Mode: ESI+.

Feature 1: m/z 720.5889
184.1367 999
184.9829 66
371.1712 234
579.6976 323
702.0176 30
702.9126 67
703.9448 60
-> Best ion formula, uncertain: C40H83NO7P+. RT 60.6 min.

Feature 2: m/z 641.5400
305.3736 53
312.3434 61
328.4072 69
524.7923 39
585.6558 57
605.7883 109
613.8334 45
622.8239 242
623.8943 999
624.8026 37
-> Likely inorganic or metal-containing ion. RT 60.6 min.

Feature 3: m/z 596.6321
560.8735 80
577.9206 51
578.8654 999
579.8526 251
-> Best ion formula, uncertain: C39H82NO2+. This scan alone may not settle the call. RT 60.6 min.

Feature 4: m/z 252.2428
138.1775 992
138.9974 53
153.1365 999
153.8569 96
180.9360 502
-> Best ion formula, uncertain: C15H30N3+. This scan alone may not settle the call. Some main peaks are unassigned, so the spectrum may be mixed. RT 60.6 min.

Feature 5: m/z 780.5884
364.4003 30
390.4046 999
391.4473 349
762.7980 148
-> Best ion formula, uncertain: C45H83NO7P+. Some main peaks are unassigned, so the spectrum may be mixed. RT 60.7 min.

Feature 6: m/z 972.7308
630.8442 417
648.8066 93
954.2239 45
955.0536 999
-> The ion is C54H102NO13+. This scan alone may not settle the call. Some main peaks are unassigned, so the spectrum may be mixed. RT 60.7 min.

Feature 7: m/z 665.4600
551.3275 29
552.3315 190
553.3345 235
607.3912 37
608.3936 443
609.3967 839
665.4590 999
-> Best ion formula, uncertain: C42H64O4P+. The selected precursor is its M+2 isotope peak. RT 60.7 min.

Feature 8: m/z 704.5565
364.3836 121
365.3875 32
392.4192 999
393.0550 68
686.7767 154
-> Best ion formula, uncertain: C39H79NO7P+. This scan alone may not settle the call. RT 60.9 min.

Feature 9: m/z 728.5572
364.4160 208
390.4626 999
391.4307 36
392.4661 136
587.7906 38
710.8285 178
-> The ion is C41H79NO7P+. This scan alone may not settle the call. Some main peaks are unassigned, so the spectrum may be mixed. RT 60.9 min.

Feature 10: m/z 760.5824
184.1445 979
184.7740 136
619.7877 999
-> Best ion formula, uncertain: C42H83NO8P+. This scan alone may not settle the call. Some main peaks are unassigned, so the spectrum may be mixed. RT 60.9 min.

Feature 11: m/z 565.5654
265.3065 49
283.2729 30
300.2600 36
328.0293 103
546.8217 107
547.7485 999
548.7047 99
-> Likely inorganic or metal-containing ion. RT 60.9 min.

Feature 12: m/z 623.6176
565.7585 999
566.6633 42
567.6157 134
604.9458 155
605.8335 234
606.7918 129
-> Likely inorganic or metal-containing ion. RT 61.0 min.

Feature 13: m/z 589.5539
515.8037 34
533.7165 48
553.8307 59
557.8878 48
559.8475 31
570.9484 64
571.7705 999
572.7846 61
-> Likely inorganic or metal-containing ion. RT 61.1 min.

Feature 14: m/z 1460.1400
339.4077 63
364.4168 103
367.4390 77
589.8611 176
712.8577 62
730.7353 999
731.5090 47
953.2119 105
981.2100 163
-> The ion is C82H161N2O14P2+. This ion alone may not settle the call. Some main peaks are unassigned, so the spectrum may be mixed. RT 61.1 min.

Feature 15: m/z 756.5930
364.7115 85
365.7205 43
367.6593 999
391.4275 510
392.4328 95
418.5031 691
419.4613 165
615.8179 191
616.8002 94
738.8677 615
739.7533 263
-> The ion is C43H83NO7P+. This scan alone may not settle the call. Some main peaks are unassigned, so the spectrum may be mixed. RT 61.2 min.

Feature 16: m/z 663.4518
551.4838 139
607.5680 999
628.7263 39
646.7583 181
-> The ion is C42H64O4P+. This scan alone may not settle the call. Some main peaks are unassigned, so the spectrum may be mixed. RT 61.4 min.

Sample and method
Organism or sample type: Homo sapiens
Mass spectrometer: LTQ Orbitrap Velos
Time: 0 h
Treatment: mock infection
Material: primary human airway epithelial cells
Method: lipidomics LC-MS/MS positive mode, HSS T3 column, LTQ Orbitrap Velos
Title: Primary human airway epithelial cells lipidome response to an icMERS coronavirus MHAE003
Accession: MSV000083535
